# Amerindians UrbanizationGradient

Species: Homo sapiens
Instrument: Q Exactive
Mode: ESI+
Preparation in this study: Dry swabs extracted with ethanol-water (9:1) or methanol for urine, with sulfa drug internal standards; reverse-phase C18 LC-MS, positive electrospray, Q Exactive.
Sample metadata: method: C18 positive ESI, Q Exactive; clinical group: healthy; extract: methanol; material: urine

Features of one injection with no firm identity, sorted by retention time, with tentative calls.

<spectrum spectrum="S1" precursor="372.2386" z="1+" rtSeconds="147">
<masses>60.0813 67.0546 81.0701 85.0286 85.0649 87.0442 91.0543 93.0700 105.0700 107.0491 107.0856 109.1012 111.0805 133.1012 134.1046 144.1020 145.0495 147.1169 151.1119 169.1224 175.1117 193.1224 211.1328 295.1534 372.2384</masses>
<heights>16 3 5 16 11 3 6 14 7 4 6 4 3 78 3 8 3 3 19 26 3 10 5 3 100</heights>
<ann>"C3H10N+" "" "C6H9+" "C4H5O2+" "C5H9O+" "C4H7O2+" "C7H7+" "C7H9+" "C8H9+" "C7H7O+" "C8H11+" "C8H13+" "" "C10H13+" "" "C7H14NO2+" "" "" "C10H15O+" "C10H17O2+" "C12H15O+" "C12H17O2+" "C12H19O3+" "" "C19H34NO6+ precursor"</ann>
</spectrum>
C19H34NO6+; most likely C19H33NO6 as [M+H]+. No structure assigned. A better scan would help confirm this. (p = 0.79)

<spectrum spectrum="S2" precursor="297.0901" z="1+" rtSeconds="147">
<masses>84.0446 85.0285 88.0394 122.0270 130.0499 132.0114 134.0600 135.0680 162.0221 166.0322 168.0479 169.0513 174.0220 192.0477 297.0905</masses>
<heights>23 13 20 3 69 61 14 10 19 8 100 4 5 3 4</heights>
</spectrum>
Precursor loses C5H7NO3 to 168.0479. Ranked ion formulas (unconfirmed): C13H17N2O4S+ (score 0.63, explains 95%). If right, neutral C13H16N2O4S, [M+H]+. If C13H17N2O4S+: peaks explained: 174.0220 C6H8NO3S+, 168.0479 C8H10NOS+, 166.0322 C8H8NOS+, 162.0221 C5H8NO3S+, 134.0600 C8H8NO+, 132.0114 C4H6NO2S+, 130.0499 C5H8NO3+, 88.0394 C3H6NO2+, 85.0285 C4H5O2+, 84.0446 C4H6NO+. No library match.

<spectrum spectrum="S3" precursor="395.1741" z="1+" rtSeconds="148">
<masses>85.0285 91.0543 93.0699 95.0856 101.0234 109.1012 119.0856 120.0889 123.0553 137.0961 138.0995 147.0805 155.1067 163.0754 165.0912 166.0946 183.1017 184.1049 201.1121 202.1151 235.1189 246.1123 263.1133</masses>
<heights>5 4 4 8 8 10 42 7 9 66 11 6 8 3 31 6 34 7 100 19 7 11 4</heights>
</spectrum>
C16H28NO10+; most likely C16H24O10 as [M+NH4]+. No structure assigned. The selected precursor is its M+1 isotope peak. (p = 0.87)

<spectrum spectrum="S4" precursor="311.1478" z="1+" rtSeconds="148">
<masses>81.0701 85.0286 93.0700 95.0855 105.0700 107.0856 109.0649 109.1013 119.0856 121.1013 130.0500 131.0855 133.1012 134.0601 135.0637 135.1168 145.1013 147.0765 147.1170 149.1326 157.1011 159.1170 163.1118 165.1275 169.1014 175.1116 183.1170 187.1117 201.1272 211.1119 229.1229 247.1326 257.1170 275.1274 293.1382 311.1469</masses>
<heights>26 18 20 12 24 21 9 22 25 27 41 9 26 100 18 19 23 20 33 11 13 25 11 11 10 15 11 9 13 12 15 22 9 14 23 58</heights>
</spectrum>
Precursor loses H2O to 293.1382, 2 H2O to 275.1274, CH2O2 + H2O to 247.1326, C6H8O6 to 135.1168. Low-mass fragments fit 169.1014 C13H13+, 159.1170 C12H15+, 157.1011 C12H13+, 149.1326 C11H17+, 147.1170 C11H15+, 147.0765 C5H11N2O3+, 145.1013 C11H13+, 135.1168 C10H15+, 133.1012 C10H13+, 131.0855 C10H11+, 130.0500 C5H8NO3+, 121.1013 C9H13+, 119.0856 C9H11+, 109.1013 C8H13+, 107.0856 C8H11+, 105.0700 C8H9+, 95.0855 C7H11+, 93.0700 C7H9+, 85.0286 C4H5O2+, 81.0701 C6H9+. No formula scored well. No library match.

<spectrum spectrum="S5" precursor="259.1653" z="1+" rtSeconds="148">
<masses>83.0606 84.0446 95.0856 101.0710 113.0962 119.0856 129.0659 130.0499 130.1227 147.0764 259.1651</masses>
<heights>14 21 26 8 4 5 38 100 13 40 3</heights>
<ann>"C4H7N2+" "C4H6NO+" "C7H11+" "C4H9N2O+" "C7H13O+" "C9H11+" "C5H9N2O2+" "C5H8NO3+" "C7H16NO+" "C5H11N2O3+" "C12H23N2O4+ precursor"</ann>
</spectrum>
Tentatively 4-methylhexanoylglutamine, CCC(C)CCC(=O)NC(CCC(N)=O)C(=O)O or a related isomer (C12H22N2O4, [M+H]+). (p = 0.53).
Candidates for C12H22N2O4 [M+H]+, with the chance of each: Gln-C7:0, CCCCCCC(=O)NC(CCC(N)=O)C(=O)O 30% | 4-methylhexanoylglutamine, CCC(C)CCC(=O)NC(CCC(N)=O)C(=O)O 14% | CC(C)CCCC(=O)NC(CCC(N)=O)C(=O)O (in silico) 4% | not listed 52%

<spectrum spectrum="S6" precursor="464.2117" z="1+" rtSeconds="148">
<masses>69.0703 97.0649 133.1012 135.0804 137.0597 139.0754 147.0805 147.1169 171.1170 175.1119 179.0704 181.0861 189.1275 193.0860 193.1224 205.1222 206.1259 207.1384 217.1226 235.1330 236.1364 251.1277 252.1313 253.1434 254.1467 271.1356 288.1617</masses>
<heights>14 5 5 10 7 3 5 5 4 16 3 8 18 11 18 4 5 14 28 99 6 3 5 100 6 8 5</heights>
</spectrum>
Low-mass fragments fit 147.1169 C11H15+, 133.1012 C10H13+, 69.0703 C5H9+. No formula scored well. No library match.

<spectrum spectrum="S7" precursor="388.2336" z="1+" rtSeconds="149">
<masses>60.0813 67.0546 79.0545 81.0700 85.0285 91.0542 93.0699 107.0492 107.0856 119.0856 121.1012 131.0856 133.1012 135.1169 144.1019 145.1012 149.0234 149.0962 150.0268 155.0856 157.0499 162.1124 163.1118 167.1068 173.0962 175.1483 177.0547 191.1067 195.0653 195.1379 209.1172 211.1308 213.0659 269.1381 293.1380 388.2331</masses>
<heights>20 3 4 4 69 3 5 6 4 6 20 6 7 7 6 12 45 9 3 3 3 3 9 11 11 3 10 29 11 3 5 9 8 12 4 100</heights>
<ann>"C3H10N+" "C5H7+" "C6H7+" "C6H9+" "C4H5O2+" "" "C7H9+" "C7H7O+" "C8H11+" "C9H11+" "C9H13+" "C10H11+" "C10H13+" "C10H15+" "C7H14NO2+" "C11H13+" "C8H5O3+" "C10H13O+" "" "C12H11+" "C7H9O4+" "C7H16NO3+" "C11H15O+" "C10H15O2+" "C12H13O+" "C13H19+" "C10H9O3+" "C12H15O2+" "C10H11O4+" "C12H19O2+" "C12H17O3+" "" "" "C14H21O5+" "C16H21O5+ loss of C3H13NO2" "C19H34NO7+ precursor"</ann>
</spectrum>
C19H34NO7+; most likely C19H33NO7 as [M+H]+. No structure assigned. (p = 0.95)

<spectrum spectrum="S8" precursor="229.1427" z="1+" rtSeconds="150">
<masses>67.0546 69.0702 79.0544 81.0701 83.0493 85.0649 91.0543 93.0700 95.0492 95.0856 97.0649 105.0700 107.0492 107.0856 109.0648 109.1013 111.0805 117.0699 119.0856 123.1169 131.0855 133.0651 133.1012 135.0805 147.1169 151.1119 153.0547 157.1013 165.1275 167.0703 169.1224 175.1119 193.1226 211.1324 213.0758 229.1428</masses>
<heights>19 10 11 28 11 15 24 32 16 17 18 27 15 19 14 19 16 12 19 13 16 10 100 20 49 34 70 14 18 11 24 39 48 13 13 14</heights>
<ann>"C5H7+" "C5H9+" "C6H7+" "C6H9+" "C5H7O+" "C5H9O+" "C7H7+" "C7H9+" "C6H7O+" "C7H11+" "C6H9O+" "C8H9+" "C7H7O+" "C8H11+" "C7H9O+" "C8H13+" "C7H11O+" "C9H9+" "C9H11+" "C9H15+" "C10H11+ loss of C2H10O4" "C9H9O+ loss of C3H12O3" "C10H13+ loss of C2H8O4" "C9H11O+ loss of C3H10O3" "C11H15+ loss of CH6O4" "C10H15O+ loss of C2H6O3" "" "C12H13+ loss of H8O4" "C11H17O+ loss of CH2O2 + H2O" "C9H11O3+ loss of C3H10O" "C10H17O2+ loss of C2H4O2" "C12H15O+ loss of 3 H2O" "C12H17O2+ loss of 2 H2O" "C12H19O3+ loss of H2O" "" "C12H21O4+ precursor"</ann>
</spectrum>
C12H21O4+; most likely C12H20O4 as [M+H]+. No structure assigned. A better scan would help confirm this. (p = 0.71)

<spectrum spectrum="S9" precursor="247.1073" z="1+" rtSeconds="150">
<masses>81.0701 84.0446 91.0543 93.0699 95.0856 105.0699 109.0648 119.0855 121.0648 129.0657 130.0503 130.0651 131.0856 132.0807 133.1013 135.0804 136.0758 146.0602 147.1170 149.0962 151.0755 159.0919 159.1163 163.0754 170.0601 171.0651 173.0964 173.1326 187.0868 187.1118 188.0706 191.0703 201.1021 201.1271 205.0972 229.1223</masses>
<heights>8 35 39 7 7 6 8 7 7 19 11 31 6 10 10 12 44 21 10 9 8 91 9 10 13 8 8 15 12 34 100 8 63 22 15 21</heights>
<ann>"C6H9+" "C4H6NO+" "C7H7+" "C7H9+" "C7H11+" "C8H9+" "C7H9O+" "C9H11+" "C8H9O+" "C5H9N2O2+" "C5H8NO3+" "C9H8N+" "C10H11+" "C9H10N+" "C10H13+" "C9H11O+" "C8H10NO+" "C9H8NO+" "C11H15+ loss of C2N2O3" "C10H13O+ loss of C3H2N2O2" "C9H11O2+ loss of C4H4N2O" "C10H11N2+ loss of C3H4O3" "C12H15+ loss of CN2O3" "C10H11O2+ loss of C3H4N2O" "C11H8NO+ loss of C2H7NO2" "" "C12H13O+ loss of CH2N2O2" "" "C11H11N2O+ loss of C2H4O2" "" "C11H10NO2+ loss of C2H5NO" "C11H11O3+ loss of C2H4N2" "C12H13N2O+ loss of CH2O2" "" "C11H13N2O2+ loss of C2H2O" ""</ann>
</spectrum>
Tentatively N-Acetyltryptophan, CC(=O)NC(Cc1c[nH]c2ccccc12)C(=O)O or a related isomer (C13H14N2O3, [M+H]+). (p = 0.58)

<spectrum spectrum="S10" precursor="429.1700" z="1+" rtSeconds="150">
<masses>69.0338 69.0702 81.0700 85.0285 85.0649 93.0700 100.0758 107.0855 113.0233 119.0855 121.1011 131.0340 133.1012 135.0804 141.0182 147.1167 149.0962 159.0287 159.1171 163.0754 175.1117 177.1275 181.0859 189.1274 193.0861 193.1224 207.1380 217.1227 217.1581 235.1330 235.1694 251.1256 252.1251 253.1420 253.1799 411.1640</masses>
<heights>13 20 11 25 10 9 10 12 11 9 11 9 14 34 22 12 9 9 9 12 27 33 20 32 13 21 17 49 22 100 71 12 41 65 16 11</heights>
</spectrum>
Low-mass fragments fit 159.1171 C12H15+, 149.0962 C10H13O+, 147.1167 C11H15+, 133.1012 C10H13+, 121.1011 C9H13+, 119.0855 C9H11+, 113.0233 C5H5O3+, 107.0855 C8H11+, 100.0758 C5H10NO+, 93.0700 C7H9+, 85.0649 C5H9O+, 85.0285 C4H5O2+, 81.0700 C6H9+, 69.0702 C5H9+, 69.0338 C4H5O+. No formula scored well. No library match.

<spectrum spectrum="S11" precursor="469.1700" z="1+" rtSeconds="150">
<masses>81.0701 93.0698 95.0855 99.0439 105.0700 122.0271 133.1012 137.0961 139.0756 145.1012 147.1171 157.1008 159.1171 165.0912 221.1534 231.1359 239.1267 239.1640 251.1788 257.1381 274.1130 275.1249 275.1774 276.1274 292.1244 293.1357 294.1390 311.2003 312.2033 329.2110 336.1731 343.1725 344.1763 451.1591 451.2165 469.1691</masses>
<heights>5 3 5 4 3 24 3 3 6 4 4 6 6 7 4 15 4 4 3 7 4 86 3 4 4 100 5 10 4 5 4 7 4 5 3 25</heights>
<ann>"C6H9+" "" "C7H11+" "C5H7O2+" "" "" "" "" "C8H11O2+" "" "C11H15+" "C12H13+" "C12H15+" "C10H13O2+" "" "C13H20NaO2+" "" "" "" "C13H21O5+" "" "C14H20NaO4+" "" "" "" "C14H22NaO5+" "" "" "" "" "" "" "" "C20H28NaO10+ loss of H2O" "" "C20H30NaO11+ precursor"</ann>
</spectrum>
Best ion formula, uncertain: C20H30NaO11+. (p = 0.70)

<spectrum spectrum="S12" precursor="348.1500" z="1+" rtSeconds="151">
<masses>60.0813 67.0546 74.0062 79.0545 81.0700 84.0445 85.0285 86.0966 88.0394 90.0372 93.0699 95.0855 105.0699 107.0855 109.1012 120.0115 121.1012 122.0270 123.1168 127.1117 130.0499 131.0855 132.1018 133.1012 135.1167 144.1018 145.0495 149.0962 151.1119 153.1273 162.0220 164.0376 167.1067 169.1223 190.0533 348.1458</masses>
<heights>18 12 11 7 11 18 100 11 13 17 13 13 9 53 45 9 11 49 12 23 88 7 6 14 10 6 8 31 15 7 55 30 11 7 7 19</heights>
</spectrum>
Low-mass fragments fit 135.1167 C10H15+, 133.1012 C10H13+, 131.0855 C10H11+, 130.0499 C5H8NO3+, 123.1168 C9H15+, 121.1012 C9H13+, 109.1012 C8H13+, 107.0855 C8H11+, 105.0699 C8H9+, 95.0855 C7H11+, 93.0699 C7H9+, 88.0394 C3H6NO2+, 86.0966 C5H12N+, 85.0285 C4H5O2+, 84.0445 C4H6NO+, 81.0700 C6H9+, 79.0545 C6H7+, 67.0546 C5H7+, 60.0813 C3H10N+. Often a marker: 85.0285 (the acylcarnitine marker), 84.0445 (glutamate or glutamine fragment); isomers are possible. No formula scored well. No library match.

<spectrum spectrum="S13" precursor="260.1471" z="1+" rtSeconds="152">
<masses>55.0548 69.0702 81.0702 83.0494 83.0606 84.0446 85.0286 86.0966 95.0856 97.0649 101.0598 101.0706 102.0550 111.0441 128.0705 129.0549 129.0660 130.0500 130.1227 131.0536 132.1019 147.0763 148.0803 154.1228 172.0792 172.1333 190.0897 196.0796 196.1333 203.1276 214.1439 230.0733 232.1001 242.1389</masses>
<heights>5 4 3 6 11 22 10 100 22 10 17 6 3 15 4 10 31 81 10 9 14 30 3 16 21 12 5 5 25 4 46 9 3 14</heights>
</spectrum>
Low-mass fragments fit 101.0706 C4H9N2O+, 95.0856 C7H11+, 86.0966 C5H12N+, 83.0606 C4H7N2+. Often a marker: 86.0966 (leucine or isoleucine immonium); isomers are possible. No formula scored well. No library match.

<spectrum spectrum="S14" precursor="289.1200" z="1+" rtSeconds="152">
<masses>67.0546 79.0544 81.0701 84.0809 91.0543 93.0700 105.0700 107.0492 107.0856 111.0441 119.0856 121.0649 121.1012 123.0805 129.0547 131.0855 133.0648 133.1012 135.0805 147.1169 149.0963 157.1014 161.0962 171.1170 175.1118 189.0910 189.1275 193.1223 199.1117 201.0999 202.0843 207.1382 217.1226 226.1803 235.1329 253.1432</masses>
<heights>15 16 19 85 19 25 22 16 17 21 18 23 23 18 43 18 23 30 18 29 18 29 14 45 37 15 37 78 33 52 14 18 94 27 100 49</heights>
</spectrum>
Precursor loses HCl to 253.1432. Low-mass fragments fit 171.1170 C13H15+, 157.1014 C12H13+, 149.0963 C10H13O+, 147.1169 C11H15+, 133.1012 C10H13+, 131.0855 C10H11+, 121.1012 C9H13+, 121.0649 C8H9O+, 119.0856 C9H11+, 107.0856 C8H11+, 105.0700 C8H9+, 93.0700 C7H9+, 91.0543 C7H7+, 84.0809 C5H10N+, 81.0701 C6H9+, 79.0544 C6H7+, 67.0546 C5H7+. Often a marker: 91.0543 (benzyl or tropylium), 84.0809 (lysine or pipecolate immonium); isomers are possible. No formula scored well. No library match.

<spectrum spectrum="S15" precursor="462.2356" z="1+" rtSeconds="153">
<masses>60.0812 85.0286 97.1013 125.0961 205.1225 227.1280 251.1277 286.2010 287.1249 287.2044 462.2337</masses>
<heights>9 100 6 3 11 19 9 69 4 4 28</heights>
<ann>"C3H10N+" "C4H5O2+" "C7H13+" "" "C13H17O2+" "C12H19O4+" "C14H19O4+" "C15H28NO4+" "" "" "C21H36NO10+ precursor"</ann>
</spectrum>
C21H36NO10+; most likely C21H35NO10 as [M+H]+. No structure assigned. (p = 0.86)
